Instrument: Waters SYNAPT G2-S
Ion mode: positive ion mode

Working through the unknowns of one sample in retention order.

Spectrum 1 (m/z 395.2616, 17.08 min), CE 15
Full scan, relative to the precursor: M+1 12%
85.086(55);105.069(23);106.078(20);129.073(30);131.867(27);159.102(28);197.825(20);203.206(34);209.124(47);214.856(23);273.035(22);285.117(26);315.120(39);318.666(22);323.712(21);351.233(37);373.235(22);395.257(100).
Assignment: Likely multiply charged ion. Another ion of the same compound would help confirm this. (p = 0.90)

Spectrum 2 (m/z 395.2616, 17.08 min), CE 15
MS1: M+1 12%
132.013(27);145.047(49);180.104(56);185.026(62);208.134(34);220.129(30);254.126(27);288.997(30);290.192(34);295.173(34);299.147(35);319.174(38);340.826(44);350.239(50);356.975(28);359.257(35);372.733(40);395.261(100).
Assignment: Likely multiply charged ion. Another ion of the same compound would help confirm this. (p = 0.90)

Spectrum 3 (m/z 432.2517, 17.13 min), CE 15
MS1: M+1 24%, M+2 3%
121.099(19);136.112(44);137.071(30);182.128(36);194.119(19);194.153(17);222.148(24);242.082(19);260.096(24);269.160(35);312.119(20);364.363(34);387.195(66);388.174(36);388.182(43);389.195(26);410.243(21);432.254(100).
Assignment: Precursor loses C2H7N to 387.195.

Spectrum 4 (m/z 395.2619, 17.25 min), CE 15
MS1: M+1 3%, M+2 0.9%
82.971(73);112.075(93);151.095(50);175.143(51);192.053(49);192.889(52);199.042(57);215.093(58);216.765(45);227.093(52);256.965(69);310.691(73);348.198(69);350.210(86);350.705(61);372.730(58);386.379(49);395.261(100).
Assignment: Likely multiply charged ion. Another ion of the same compound would help confirm this. (p = 0.90)

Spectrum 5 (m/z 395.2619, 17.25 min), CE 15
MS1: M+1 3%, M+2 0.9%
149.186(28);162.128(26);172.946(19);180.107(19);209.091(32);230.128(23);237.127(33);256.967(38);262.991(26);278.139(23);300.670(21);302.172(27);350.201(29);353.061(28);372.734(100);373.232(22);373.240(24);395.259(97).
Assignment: Likely multiply charged ion. Another ion of the same compound would help confirm this. (p = 0.90)

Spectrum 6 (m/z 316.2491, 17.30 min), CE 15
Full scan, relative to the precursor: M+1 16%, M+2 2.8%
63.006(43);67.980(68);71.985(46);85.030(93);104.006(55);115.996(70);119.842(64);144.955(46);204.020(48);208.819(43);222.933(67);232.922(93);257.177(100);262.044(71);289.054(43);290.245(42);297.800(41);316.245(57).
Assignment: Best ion formula, uncertain: C17H34NO4+. This scan alone may not settle the call. Much of the strong signal is not assigned to this ion.

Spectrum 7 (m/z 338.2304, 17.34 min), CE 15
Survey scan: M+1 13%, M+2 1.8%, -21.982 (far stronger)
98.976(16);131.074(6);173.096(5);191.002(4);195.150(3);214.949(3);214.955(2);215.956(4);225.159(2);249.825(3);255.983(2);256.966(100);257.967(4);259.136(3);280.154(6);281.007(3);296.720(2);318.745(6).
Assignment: Best ion formula, uncertain: C17H33NNaO4+. Another ion of the same compound would help confirm this. Much of the strong signal is not assigned to this ion.

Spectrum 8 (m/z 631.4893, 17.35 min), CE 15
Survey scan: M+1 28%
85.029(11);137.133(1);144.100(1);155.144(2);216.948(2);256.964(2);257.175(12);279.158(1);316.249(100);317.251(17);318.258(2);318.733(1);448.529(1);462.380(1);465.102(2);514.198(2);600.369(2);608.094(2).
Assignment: Possibly a dimer of the ion at 316.249. Tentative formulas, best first: C34H67N2O8+ (score 0.09, explains 72%).

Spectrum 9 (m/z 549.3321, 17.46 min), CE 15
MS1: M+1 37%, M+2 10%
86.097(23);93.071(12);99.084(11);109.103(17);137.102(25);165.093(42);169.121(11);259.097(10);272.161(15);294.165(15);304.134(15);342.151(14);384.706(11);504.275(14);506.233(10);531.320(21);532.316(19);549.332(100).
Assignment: Precursor loses H2O to 531.320, C2H7N to 504.275.

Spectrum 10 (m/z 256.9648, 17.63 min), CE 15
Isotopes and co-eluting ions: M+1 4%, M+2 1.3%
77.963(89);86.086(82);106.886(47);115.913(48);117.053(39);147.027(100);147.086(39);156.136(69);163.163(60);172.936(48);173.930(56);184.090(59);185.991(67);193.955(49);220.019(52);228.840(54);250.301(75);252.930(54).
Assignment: Unknown.

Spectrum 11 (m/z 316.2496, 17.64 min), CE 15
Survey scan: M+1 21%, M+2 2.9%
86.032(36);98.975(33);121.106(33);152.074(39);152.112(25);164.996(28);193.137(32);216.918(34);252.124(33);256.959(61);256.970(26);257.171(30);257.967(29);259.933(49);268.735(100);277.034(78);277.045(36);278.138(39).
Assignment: Ion formula C17H34NO4+; adduct and structure open. This scan alone may not settle the call. Much of the strong signal is not assigned to this ion.

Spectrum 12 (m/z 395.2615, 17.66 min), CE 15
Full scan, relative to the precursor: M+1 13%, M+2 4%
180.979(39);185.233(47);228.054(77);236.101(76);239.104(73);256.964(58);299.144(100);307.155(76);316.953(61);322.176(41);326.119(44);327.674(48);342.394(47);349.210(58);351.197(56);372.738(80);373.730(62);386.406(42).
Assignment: Not annotated.

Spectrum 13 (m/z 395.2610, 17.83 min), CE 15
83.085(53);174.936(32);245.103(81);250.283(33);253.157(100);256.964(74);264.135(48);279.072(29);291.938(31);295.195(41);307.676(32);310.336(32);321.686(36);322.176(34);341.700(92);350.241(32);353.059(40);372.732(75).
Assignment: Precursor loses CH3NO to 350.241.

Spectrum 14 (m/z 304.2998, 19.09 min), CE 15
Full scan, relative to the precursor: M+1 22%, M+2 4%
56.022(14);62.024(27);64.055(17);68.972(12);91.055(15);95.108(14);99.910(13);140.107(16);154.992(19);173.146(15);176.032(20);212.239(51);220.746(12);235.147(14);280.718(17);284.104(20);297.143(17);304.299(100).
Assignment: Best ion formula, uncertain: C21H38N+. This scan alone may not settle the call. Much of the strong signal is not assigned to this ion.

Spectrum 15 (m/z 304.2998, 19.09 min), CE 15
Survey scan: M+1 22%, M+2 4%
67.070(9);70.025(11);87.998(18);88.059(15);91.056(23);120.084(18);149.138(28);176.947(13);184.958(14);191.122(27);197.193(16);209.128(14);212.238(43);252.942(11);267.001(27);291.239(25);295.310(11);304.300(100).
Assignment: [M]+ of C21H38N; a weak lead is Benzododecinium, CCCCCCCCCCCC[N+](C)(C)Cc1ccccc1 or something close to it. Much of the strong signal is not assigned to this ion.
